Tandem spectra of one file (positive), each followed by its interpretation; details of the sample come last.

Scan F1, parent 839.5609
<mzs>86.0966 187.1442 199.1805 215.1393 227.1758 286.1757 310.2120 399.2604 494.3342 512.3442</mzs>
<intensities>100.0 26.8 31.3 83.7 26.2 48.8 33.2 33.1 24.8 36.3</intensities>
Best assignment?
Ion formula probably C41H75N8O10+. Elutes at 204 s.
Fragment ions: 310.2120 C16H28N3O3+ | 286.1757 C13H24N3O4+ | 227.1758 C12H23N2O2+ | 215.1393 C10H19N2O3+ | 199.1805 C11H23N2O+ | 187.1442 C9H19N2O2+ | 86.0966 C5H12N+

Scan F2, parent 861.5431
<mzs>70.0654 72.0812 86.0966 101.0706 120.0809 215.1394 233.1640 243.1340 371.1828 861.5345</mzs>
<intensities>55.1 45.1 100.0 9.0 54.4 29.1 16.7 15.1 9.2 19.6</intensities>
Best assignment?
Ion formula probably C41H74N8NaO10+. This ion alone may not settle the call. Elutes at 204 s.
Fragment ions: 861.5345 C41H74N8NaO10+ precursor | 215.1394 C10H19N2O3+ | 120.0809 C8H10N+ | 101.0706 C4H9N2O+ | 86.0966 C5H12N+ | 72.0812 C4H10N+ | 70.0654 C4H8N+

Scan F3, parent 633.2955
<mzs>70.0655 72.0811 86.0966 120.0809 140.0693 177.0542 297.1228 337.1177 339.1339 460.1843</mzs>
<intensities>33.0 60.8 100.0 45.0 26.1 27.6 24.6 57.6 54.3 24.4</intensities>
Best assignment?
[M+H]+ of C34H40N4O8; best candidate, uncertain: C=CC1=C(C)C(Cc2[nH]c(C3c4[nH]c(CC5NC(=O)C(C)=C5CCO)c(C)c4C(=O)C3C(=O)OC)c(CCC(=O)O)c2C)NC1=O. Elutes at 204 s.
Candidates for C34H40N4O8 [M+H]+, with the chance of each: C=CC1=C(C)C(Cc2[nH]c(C3c4[nH]c(CC5NC(=O)C(C)=C5CCO)c(C)c4C(=O)C3C(=O)OC)c(CCC(=O)O)c2C)NC1=O 0.66 | something else 0.34
Fragment ions: 339.1339 C19H19N2O4+ | 337.1177 C19H17N2O4+ | 297.1228 C17H17N2O3+ | 177.0542 C10H9O3+ | 140.0693 C5H8N4O+• | 120.0809 C8H10N+ | 86.0966 C5H12N+ | 72.0811 C4H10N+ | 70.0655 C4H8N+

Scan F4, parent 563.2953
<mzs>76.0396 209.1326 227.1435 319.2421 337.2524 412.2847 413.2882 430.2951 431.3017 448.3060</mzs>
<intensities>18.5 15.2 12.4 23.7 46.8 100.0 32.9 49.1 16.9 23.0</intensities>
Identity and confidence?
Tentatively CC(CCC(=O)NCC(=O)O)C1CCC2C3C(O)CC4CC(OS(=O)(=O)O)CCC4(C)C3CC(O)C12C or a related isomer (C26H43NO9S, [M+NH4]+). Likely class: Steroids and steroid derivatives. Elutes at 205 s.
Candidates for C26H43NO9S [M+NH4]+, with the chance of each: CC(CCC(=O)NCC(=O)O)C1CCC2C3C(O)CC4CC(OS(=O)(=O)O)CCC4(C)C3CC(O)C12C 0.27 | CC(CCC(=O)NCC(=O)O)C1CCC2C3C(OS(=O)(=O)O)CC4CC(O)CCC4(C)C3CC(O)C12C 0.08 | something else 0.65
Fragment ions: 431.3017 C23H43O7+ | 412.2847 C23H40O6+• | 227.1435 C16H19O+ | 76.0396 C2H6NO2+

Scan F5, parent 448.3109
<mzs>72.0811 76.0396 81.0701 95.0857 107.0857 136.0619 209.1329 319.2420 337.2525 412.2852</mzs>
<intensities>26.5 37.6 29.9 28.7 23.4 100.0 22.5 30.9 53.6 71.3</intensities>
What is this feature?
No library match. No confident formula. Fragments with one fitting formula: 107.0857 C8H11+, 95.0857 C7H11+, 81.0701 C6H9+, 76.0396 C2H6NO2+, 72.0811 C4H10N+. Elutes at 206 s.

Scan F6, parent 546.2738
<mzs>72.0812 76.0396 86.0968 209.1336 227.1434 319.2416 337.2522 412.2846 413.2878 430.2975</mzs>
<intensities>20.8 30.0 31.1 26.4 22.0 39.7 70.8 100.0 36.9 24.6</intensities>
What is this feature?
Likely formula C26H43NO9S ([M+H]+, ion C26H44NO9S+). Likely class: Steroids and steroid derivatives. Elutes at 206 s.
Candidates for C26H43NO9S [M+H]+, with the chance of each: CC(CCC(=O)NCC(=O)O)C1CCC2C3C(O)CC4CC(OS(=O)(=O)O)CCC4(C)C3CC(O)C12C 0.10 | CC(CCC(=O)NCC(=O)O)C1CCC2C3C(OS(=O)(=O)O)CC4CC(O)CCC4(C)C3CC(O)C12C 0.05 | something else 0.85
Fragment ions: 430.2975 C23H44NO4S+ | 412.2846 C23H40O6+• | 337.2522 C24H33O+ | 319.2416 C24H31+ | 227.1434 C16H19O+ | 209.1336 C16H17+ | 86.0968 C5H12N+ | 76.0396 C2H6NO2+ | 72.0812 C4H10N+

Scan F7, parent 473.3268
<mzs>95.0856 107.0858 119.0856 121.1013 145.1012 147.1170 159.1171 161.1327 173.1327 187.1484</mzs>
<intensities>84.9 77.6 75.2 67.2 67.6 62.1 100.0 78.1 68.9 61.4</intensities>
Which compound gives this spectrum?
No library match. No confident formula. Fragments with one fitting formula: 173.1327 C13H17+, 161.1327 C12H17+, 159.1171 C12H15+, 147.1170 C11H15+, 145.1012 C11H13+, 121.1013 C9H13+, 119.0856 C9H11+, 107.0858 C8H11+, 95.0856 C7H11+. Elutes at 206 s.

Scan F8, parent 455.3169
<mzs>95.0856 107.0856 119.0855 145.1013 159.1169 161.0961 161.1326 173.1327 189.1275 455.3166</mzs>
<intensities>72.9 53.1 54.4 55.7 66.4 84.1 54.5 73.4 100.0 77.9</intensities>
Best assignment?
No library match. No confident formula. Fragments with one fitting formula: 173.1327 C13H17+, 161.1326 C12H17+, 159.1169 C12H15+, 145.1013 C11H13+, 119.0855 C9H11+, 107.0856 C8H11+, 95.0856 C7H11+. Elutes at 207 s.

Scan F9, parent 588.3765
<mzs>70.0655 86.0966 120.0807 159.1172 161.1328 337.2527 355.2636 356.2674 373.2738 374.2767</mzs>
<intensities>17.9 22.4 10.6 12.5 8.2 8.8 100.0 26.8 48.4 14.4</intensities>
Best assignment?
Ion formula C30H54NO10+; adduct and structure open. Some main peaks are unassigned, so the spectrum may be mixed. Elutes at 207 s.

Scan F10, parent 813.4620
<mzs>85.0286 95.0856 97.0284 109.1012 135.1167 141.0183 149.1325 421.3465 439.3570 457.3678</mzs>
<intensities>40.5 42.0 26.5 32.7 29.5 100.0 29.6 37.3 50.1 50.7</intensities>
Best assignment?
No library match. No confident formula. Fragments with one fitting formula: 149.1325 C11H17+, 135.1167 C10H15+, 109.1012 C8H13+, 95.0856 C7H11+, 85.0286 C4H5O2+. Elutes at 208 s.

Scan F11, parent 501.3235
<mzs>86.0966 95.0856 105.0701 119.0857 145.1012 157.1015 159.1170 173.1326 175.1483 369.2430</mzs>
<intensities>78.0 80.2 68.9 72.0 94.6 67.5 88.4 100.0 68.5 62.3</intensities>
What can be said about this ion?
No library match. No confident formula. Fragments with one fitting formula: 173.1326 C13H17+, 159.1170 C12H15+, 157.1015 C12H13+, 145.1012 C11H13+, 119.0857 C9H11+, 105.0701 C8H9+, 95.0856 C7H11+, 86.0966 C5H12N+. Elutes at 209 s.

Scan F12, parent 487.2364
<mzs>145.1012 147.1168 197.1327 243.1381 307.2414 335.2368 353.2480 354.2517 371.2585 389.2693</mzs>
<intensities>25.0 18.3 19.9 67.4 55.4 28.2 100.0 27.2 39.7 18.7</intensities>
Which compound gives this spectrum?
Likely formula C24H38O8S ([M+H]+, ion C24H39O8S+). Likely class: Steroids and steroid derivatives. Elutes at 209 s.
Fragment ions: 389.2693 C24H37O4+ (loss of H2O4S) | 307.2414 C23H31+ | 243.1381 C16H19O2+ | 197.1327 C15H17+ | 147.1168 C11H15+ | 145.1012 C11H13+

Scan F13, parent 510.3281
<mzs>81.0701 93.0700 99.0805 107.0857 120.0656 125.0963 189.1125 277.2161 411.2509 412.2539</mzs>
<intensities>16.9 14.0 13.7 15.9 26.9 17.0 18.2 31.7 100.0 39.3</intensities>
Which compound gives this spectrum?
Ion formula C24H48NO10+; adduct and structure open. Elutes at 210 s.
Fragment ions: 277.2161 C18H29O2+ | 189.1125 C9H17O4+ | 125.0963 C8H13O+ | 107.0857 C8H11+ | 99.0805 C6H11O+ | 93.0700 C7H9+ | 81.0701 C6H9+

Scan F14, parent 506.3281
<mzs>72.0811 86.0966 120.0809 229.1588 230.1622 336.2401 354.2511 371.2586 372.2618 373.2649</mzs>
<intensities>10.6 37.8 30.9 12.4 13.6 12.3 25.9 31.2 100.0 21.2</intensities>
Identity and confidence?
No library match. No confident formula. Fragments with one fitting formula: 120.0809 C8H10N+, 86.0966 C5H12N+, 72.0811 C4H10N+. Elutes at 210 s.

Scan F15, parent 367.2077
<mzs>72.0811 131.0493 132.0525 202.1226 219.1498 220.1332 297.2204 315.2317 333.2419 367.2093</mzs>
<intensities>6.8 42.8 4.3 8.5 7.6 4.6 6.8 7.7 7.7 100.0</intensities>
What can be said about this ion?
Ion formula probably C18H32NaO6+. Elutes at 210 s.

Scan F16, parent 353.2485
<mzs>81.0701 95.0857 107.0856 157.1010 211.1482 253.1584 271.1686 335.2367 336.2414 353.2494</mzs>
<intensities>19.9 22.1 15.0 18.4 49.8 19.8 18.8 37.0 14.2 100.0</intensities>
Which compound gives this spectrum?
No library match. No confident formula. Fragments with one fitting formula: 157.1010 C12H13+, 107.0856 C8H11+, 95.0857 C7H11+, 81.0701 C6H9+. Elutes at 211 s.

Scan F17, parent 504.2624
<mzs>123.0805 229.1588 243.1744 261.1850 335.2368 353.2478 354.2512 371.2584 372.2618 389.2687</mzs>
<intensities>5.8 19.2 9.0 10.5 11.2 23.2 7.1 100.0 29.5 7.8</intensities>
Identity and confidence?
Ion formula C24H42NO8S+; adduct and structure open. Elutes at 211 s.

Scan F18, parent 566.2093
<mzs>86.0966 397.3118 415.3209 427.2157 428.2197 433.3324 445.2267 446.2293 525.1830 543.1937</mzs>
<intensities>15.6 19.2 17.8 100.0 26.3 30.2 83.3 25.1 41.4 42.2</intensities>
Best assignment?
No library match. No confident formula. Fragments with one fitting formula: 86.0966 C5H12N+. Elutes at 212 s.

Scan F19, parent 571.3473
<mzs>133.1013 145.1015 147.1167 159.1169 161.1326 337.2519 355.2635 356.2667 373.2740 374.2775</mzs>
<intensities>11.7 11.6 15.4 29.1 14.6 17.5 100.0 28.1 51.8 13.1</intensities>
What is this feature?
Likely formula C30H50O10 ([M+H]+, ion C30H51O10+). Likely class: Steroids and steroid derivatives. Elutes at 213 s.
Candidates for C30H50O10 [M+H]+, with the chance of each: CC(CCC(=O)O)C1CCC2C3C(O)C(O)C4CC(OC5OC(CO)C(O)C(O)C5O)CCC4(C)C3CCC12C 0.10 | CC(CCC(=O)O)C1CCC2C3C(O)C(OC4OC(CO)C(O)C(O)C4O)C4CC(O)CCC4(C)C3CCC12C (in silico) 0.06 | something else 0.84
Fragment ions: 373.2740 C24H37O3+ | 161.1326 C12H17+ | 159.1169 C12H15+ | 147.1167 C11H15+ | 145.1015 C11H13+ | 133.1013 C10H13+

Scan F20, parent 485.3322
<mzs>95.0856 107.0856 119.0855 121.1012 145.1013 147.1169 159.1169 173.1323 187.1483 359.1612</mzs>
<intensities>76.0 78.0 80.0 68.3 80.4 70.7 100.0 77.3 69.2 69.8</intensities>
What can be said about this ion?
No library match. No confident formula. Fragments with one fitting formula: 173.1323 C13H17+, 159.1169 C12H15+, 147.1169 C11H15+, 145.1013 C11H13+, 121.1012 C9H13+, 119.0855 C9H11+, 107.0856 C8H11+, 95.0856 C7H11+. Elutes at 213 s.

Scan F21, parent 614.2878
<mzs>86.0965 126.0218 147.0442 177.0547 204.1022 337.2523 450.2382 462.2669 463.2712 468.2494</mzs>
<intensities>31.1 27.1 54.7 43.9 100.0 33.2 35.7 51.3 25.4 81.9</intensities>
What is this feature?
Likely formula C26H45NO10S2 ([M+NH4]+, ion C26H49N2O10S2+). What was isolated is the M+1 isotope of that ion. Elutes at 213 s.

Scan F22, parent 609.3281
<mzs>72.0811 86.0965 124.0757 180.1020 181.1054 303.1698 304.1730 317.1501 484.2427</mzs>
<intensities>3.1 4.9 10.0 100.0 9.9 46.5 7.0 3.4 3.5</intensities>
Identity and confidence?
Ion formula probably C33H45N4O7+. Elutes at 213 s.
Fragment ions: 303.1698 C17H23N2O3+ | 180.1020 C10H14NO2+ | 124.0757 C7H10NO+ | 86.0965 C5H12N+

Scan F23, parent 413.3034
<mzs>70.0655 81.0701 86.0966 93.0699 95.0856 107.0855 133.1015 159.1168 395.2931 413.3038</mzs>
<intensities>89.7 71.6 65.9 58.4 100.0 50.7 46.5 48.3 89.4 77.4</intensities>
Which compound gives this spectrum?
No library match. Tentative formulas, best first: C22H41N2O5+ (score 0.66, explains 100%). Top candidate: [M+H]+ of C22H40N2O5. Under C22H41N2O5+: fragment formulas: 395.2931 C22H39N2O4+, 159.1168 C12H15+, 133.1015 C10H13+, 107.0855 C8H11+, 95.0856 C7H11+, 93.0699 C7H9+, 86.0966 C5H12N+, 81.0701 C6H9+, 70.0655 C4H8N+. Losses from the precursor: H2O to 395.2931. Elutes at 214 s.

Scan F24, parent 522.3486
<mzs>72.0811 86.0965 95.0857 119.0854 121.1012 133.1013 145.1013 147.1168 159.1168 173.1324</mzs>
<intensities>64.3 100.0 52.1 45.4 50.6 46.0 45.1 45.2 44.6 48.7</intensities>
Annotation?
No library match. No confident formula. Fragments with one fitting formula: 173.1324 C13H17+, 159.1168 C12H15+, 147.1168 C11H15+, 145.1013 C11H13+, 133.1013 C10H13+, 121.1012 C9H13+, 119.0854 C9H11+, 95.0857 C7H11+, 86.0965 C5H12N+, 72.0811 C4H10N+. Elutes at 214 s.

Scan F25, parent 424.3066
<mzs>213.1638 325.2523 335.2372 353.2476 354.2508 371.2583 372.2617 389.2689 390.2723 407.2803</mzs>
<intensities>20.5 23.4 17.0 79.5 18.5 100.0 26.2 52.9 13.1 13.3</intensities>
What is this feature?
[M+NH4]+ of C24H38O5; probably 3-alpha-7-beta-12-keto, CC(CCC(=O)O)C1CCC2C3C(O)CC4CC(O)CCC4(C)C3CC(=O)C12C or a near isomer. Likely class: Steroids and steroid derivatives. Elutes at 214 s.
Candidates for C24H38O5 [M+NH4]+, with the chance of each: 3-alpha-7-beta-12-keto, CC(CCC(=O)O)C1CCC2C3C(O)CC4CC(O)CCC4(C)C3CC(=O)C12C 0.47 | CC(CCC(=O)O)C1CCC2C3C(=O)C(O)C4CC(O)CCC4(C)C3CCC12C 0.05 | 3alpha,12beta-Dihydroxy-11-oxo-5beta-cholan-24-oic Acid, CC(CCC(=O)O)C1CCC2C3CCC4CC(O)CCC4(C)C3C(=O)C(O)C12C 0.04 | CC(CCC(=O)O)C1CCC2C3OC(=O)CC4CC(O)CCC4(C)C3CCC12C 0.03 | CC(CCC(=O)O)C1CC(=O)C2C3CCC4CC(O)CCC4(C)C3CC(O)C12C 0.03 | something else 0.38
Fragment ions: 407.2803 C24H39O5+ (loss of NH3) | 389.2689 C24H37O4+ (loss of H2O + NH3) | 371.2583 C24H35O3+ (loss of 2 H2O + NH3) | 353.2476 C24H33O2+ (loss of H9NO3) | 335.2372 C24H31O+ (loss of H11NO4) | 325.2523 C23H33O+ (loss of CH9NO4) | 213.1638 C16H21+

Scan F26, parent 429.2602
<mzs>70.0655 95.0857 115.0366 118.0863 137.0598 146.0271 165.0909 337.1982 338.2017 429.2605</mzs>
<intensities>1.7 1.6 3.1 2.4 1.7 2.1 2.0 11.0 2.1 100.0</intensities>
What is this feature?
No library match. Tentative formulas, best first: C22H41N2O2S2+ (score 0.13, explains 89%). Fragments with one fitting formula: 118.0863 C5H12NO2+, 95.0857 C7H11+, 70.0655 C4H8N+. Elutes at 215 s.

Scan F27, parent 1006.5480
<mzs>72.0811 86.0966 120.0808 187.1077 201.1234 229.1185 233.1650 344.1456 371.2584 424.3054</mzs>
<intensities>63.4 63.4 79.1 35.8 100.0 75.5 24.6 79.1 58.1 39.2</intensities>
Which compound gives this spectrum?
Ion formula probably C47H76N9O15+. Elutes at 215 s.
Fragment ions: 371.2584 C24H35O3+ | 233.1650 C14H21N2O+ | 201.1234 C9H17N2O3+ | 187.1077 C8H15N2O3+ | 120.0808 C8H10N+ | 86.0966 C5H12N+ | 72.0811 C4H10N+

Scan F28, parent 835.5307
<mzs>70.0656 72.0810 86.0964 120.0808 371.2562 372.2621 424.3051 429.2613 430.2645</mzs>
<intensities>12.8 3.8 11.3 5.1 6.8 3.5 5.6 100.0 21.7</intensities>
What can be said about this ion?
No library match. No confident formula. Fragments with one fitting formula: 120.0808 C8H10N+, 86.0964 C5H12N+, 70.0656 C4H8N+. Elutes at 216 s.

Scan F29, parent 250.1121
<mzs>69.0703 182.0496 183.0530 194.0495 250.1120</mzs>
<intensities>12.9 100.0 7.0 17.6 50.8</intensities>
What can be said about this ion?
[M+H]+ of C11H15N5S; best candidate, uncertain: N-(3-methylbut-2-enyl)-2-methylsulfanyl-7H-purin-6-amine, CSc1nc(NCC=C(C)C)c2[nH]cnc2n1. Elutes at 216 s.
Candidates for C11H15N5S [M+H]+, with the chance of each: N-(3-methylbut-2-enyl)-2-methylsulfanyl-7H-purin-6-amine, CSc1nc(NCC=C(C)C)c2[nH]cnc2n1 0.68 | something else 0.32
Fragment ions: 250.1120 C11H16N5S+ precursor | 194.0495 C7H8N5S+ (loss of C4H8) | 182.0496 C6H8N5S+ (loss of C5H8) | 69.0703 C5H9+

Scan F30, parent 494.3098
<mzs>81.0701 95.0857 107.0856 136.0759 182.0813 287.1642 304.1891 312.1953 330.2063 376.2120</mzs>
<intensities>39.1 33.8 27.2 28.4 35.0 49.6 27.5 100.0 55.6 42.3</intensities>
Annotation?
Likely formula C27H43NO7 ([M+H]+, ion C27H44NO7+). This scan alone may not settle the call. Elutes at 216 s.
Fragment ions: 376.2120 C21H30NO5+ | 330.2063 C20H28NO3+ | 304.1891 C18H26NO3+ | 287.1642 C18H23O3+ | 182.0813 C9H12NO3+ | 136.0759 C8H10NO+ | 107.0856 C8H11+ | 95.0857 C7H11+ | 81.0701 C6H9+

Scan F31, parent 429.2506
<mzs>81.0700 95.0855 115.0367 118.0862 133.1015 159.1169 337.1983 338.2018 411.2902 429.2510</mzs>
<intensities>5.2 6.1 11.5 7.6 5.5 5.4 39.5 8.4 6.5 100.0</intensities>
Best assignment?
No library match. No confident formula. Fragments with one fitting formula: 159.1169 C12H15+, 133.1015 C10H13+, 118.0862 C5H12NO2+, 95.0855 C7H11+, 81.0700 C6H9+. Elutes at 217 s.

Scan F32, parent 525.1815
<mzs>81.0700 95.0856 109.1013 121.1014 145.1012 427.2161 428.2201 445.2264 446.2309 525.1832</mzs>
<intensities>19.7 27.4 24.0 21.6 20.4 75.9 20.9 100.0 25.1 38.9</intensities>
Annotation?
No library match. No confident formula. Losses from the precursor: SO3 to 445.2264. Fragments with one fitting formula: 145.1012 C11H13+, 121.1014 C9H13+, 109.1013 C8H13+, 95.0856 C7H11+, 81.0700 C6H9+. Elutes at 218 s.

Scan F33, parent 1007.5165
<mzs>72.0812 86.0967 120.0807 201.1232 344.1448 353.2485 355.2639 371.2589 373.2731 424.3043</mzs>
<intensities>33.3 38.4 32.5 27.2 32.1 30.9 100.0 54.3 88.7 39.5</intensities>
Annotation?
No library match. No confident formula. Fragments with one fitting formula: 120.0807 C8H10N+, 86.0967 C5H12N+, 72.0812 C4H10N+. Elutes at 219 s.

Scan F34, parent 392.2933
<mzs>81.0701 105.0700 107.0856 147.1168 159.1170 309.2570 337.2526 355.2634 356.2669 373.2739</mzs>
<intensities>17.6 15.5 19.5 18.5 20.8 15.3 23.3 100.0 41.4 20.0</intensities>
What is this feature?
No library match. No confident formula. Fragments with one fitting formula: 159.1170 C12H15+, 147.1168 C11H15+, 107.0856 C8H11+, 105.0700 C8H9+, 81.0701 C6H9+. Elutes at 219 s.

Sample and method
Sample origin: Mus musculus
Instrument: Q Exactive
Study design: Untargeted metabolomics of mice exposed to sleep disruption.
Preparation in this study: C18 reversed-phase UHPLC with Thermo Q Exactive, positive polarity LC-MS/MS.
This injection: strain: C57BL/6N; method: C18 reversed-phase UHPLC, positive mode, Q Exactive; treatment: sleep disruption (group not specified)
Project: ONR MouseStudy
